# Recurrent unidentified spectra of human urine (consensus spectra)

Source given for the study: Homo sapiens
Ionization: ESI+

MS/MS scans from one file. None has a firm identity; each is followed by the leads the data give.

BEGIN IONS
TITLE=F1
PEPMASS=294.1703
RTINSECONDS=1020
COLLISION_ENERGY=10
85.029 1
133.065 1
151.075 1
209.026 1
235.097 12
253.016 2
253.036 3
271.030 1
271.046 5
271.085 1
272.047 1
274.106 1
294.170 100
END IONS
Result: Mass differences fit C3H9N to 235.097. Fragments: 235.097 C13H15O4+, 133.065 C9H9O+, 85.029 C4H5O2+. Composition C16H24NO4+; not identified further.

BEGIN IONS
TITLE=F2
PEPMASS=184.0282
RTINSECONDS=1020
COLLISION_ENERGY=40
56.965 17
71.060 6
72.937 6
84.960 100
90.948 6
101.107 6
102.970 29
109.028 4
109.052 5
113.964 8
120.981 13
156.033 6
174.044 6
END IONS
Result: Reads as inorganic or metal-containing ion.

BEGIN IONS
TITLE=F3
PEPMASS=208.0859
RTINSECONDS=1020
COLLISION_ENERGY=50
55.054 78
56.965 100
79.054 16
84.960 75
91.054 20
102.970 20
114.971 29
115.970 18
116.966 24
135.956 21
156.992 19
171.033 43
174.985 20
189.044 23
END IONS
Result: By mass alone: 91.054 C7H7+, 79.054 C6H7+, 55.054 C4H7+.

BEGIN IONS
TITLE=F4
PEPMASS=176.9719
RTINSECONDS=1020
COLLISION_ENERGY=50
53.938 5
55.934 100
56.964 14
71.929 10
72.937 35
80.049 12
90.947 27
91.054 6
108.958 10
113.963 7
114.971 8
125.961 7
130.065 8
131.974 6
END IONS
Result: Reads as inorganic or metal-containing ion.

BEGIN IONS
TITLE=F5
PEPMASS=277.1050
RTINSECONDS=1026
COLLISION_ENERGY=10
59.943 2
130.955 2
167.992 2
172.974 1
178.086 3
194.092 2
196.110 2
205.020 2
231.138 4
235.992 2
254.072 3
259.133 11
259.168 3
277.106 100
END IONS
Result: Composition C10H22KO6+; not identified further. This ion alone may not settle the call.

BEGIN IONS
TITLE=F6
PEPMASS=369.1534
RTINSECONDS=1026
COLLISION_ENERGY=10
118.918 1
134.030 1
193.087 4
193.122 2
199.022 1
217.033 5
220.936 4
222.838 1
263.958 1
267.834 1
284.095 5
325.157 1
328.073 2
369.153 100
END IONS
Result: Mass differences fit C6H8O6 to 193.122. Composition C16H26NaO8+; not identified further. This scan alone may not settle the call.

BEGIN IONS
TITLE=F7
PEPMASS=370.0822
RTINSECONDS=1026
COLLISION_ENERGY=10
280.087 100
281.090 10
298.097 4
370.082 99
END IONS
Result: Unassigned.

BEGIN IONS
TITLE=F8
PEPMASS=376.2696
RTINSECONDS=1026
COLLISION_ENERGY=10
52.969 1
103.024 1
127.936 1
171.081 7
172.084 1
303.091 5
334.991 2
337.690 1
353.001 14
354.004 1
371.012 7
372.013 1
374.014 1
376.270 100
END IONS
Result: Ion formula probably C19H38NO6+. This scan alone may not settle the call.

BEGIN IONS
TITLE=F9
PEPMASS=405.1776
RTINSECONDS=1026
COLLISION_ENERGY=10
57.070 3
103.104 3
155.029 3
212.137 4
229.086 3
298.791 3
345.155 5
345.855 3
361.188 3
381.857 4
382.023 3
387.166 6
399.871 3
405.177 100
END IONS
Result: Mass differences fit CO2 to 361.188. By mass alone: 57.070 C4H9+.

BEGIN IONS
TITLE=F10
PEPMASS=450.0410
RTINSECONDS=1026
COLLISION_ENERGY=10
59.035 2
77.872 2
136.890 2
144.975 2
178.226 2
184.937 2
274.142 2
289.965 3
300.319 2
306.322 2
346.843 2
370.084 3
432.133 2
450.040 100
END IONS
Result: Mass differences fit SO3 to 370.084. Composition C16H15F3N3O5S2+; not identified further. This scan alone may not settle the call.

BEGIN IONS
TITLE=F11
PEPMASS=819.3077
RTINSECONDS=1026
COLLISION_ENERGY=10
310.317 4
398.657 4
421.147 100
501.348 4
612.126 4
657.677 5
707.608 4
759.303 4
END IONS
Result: Ion formula probably C38H52NaO18+. This ion alone may not settle the call.

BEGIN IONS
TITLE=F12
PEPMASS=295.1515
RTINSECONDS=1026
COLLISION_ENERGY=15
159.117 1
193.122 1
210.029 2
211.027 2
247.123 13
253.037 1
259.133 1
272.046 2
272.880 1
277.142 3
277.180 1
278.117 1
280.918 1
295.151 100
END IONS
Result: Mass differences fit H2O to 277.142. Ion formula probably C11H23N2O7+. This spectrum alone may not be enough to confirm it.

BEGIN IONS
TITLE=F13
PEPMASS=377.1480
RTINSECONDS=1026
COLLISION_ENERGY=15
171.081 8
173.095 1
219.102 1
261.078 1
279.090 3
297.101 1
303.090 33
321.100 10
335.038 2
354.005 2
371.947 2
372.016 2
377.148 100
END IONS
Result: Assigned ions: 219.102 C13H15O3+, 173.095 C12H13O+, 171.081 C12H11O+. Ion formula probably C20H22N2NaO4+.

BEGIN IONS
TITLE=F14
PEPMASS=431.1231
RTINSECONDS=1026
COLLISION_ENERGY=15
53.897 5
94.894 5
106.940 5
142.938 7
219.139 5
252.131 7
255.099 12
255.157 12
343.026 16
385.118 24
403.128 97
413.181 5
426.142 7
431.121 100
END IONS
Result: Mass differences fit CO to 403.128, CH2O2 to 385.118.

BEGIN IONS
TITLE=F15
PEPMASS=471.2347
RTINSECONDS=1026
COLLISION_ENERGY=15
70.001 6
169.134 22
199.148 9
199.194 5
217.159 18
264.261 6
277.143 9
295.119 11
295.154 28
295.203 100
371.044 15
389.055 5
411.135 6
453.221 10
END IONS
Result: Mass differences fit C6H8O6 to 295.203. Ion formula probably C22H35N2O9+. This ion alone may not settle the call.

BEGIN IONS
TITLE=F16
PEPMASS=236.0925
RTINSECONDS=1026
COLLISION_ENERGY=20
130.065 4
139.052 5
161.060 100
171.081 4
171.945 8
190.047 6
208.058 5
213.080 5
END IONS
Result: Mass differences fit C2H5NO2 to 161.060. Candidate ion formulas, none certain: C12H14NO4+, score 0.34.

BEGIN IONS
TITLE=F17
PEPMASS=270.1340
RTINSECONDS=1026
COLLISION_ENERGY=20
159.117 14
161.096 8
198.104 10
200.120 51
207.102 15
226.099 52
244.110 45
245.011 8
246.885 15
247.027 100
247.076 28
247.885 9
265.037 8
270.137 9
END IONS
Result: By mass alone: 161.096 C11H13O+.

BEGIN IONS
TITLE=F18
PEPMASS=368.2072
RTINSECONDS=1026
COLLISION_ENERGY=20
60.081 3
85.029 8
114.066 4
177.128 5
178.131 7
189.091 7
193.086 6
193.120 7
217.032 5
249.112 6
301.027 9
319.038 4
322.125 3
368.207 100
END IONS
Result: By mass alone: 114.066 C4H8N3O+, 85.029 C4H5O2+, 60.081 C3H10N+.

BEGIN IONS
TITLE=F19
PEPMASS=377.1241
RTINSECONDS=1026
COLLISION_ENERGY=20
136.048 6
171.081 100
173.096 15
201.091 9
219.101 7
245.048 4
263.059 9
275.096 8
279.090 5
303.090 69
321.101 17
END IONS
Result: Candidate ion formulas, none certain: C17H23ClN2NaO4+, score 0.09.

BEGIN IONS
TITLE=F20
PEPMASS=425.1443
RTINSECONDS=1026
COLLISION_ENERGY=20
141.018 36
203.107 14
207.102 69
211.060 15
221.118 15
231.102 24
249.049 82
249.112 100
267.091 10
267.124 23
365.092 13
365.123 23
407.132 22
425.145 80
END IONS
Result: Mass differences fit C2H4O2 to 365.123, C6H8O6 to 249.112. Ion formula probably C20H25O10+.

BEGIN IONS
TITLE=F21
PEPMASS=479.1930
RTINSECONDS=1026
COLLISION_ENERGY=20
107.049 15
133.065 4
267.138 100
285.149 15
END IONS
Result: Ion formula probably C24H31O10+. This ion alone may not settle the call.

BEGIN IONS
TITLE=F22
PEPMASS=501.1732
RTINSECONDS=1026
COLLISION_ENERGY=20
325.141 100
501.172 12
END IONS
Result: Mass differences fit C6H8O6 to 325.141. Ion formula probably C24H30NaO10+.

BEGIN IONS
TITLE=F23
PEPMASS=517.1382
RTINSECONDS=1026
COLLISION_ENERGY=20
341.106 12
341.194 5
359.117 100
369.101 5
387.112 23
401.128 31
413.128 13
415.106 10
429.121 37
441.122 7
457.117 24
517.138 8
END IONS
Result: Mass differences fit C2H4O2 to 457.117, C6H8O6 to 341.106. Candidate ion formulas, none certain: C22H29O12S+, score 0.12.

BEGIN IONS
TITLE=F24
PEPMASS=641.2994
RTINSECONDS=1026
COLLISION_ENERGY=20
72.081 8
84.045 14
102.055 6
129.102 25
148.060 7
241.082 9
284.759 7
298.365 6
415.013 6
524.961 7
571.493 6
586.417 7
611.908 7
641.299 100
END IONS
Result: By mass alone: 129.102 C6H13N2O+, 102.055 C4H8NO2+, 84.045 C4H6NO+, 72.081 C4H10N+.

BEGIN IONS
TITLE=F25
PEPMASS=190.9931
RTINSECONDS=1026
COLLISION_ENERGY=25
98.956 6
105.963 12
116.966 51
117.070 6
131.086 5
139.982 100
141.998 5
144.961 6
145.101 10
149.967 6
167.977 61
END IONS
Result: Reads as inorganic or metal-containing ion.

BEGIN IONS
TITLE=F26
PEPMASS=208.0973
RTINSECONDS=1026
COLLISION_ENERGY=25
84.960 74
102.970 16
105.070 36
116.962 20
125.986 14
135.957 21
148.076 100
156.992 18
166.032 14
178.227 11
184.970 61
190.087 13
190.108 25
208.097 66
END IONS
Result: Mass differences fit H2O to 190.087, C2H4O2 to 148.076. Peaks explained: 190.087 C11H12NO2+, 148.076 C9H10NO+, 105.070 C8H9+. C11H14NO3+; most likely C11H13NO3 as [M+H]+. No structure assigned. Much of the strong signal is not assigned to this ion.

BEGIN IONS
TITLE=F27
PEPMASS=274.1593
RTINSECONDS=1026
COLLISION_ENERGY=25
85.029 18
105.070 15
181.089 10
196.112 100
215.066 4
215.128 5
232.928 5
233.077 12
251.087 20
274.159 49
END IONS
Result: Mass differences fit C6H6 to 196.112. Candidate ion formulas, none certain: C20H20N+, score 0.84. Top candidate: [M+H]+ of C20H19N. Assuming C20H20N+: fragments: 196.112 C14H14N+, 105.070 C8H9+.

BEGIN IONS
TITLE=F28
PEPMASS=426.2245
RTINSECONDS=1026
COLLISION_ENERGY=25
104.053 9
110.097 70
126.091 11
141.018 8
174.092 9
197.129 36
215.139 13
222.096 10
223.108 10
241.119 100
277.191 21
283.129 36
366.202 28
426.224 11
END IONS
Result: Mass differences fit C2H4O2 to 366.202. Ion formula probably C20H32N3O7+.

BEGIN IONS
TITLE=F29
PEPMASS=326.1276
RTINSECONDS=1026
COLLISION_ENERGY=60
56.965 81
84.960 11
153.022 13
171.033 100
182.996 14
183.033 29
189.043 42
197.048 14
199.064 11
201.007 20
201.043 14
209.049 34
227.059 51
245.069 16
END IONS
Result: No annotation.
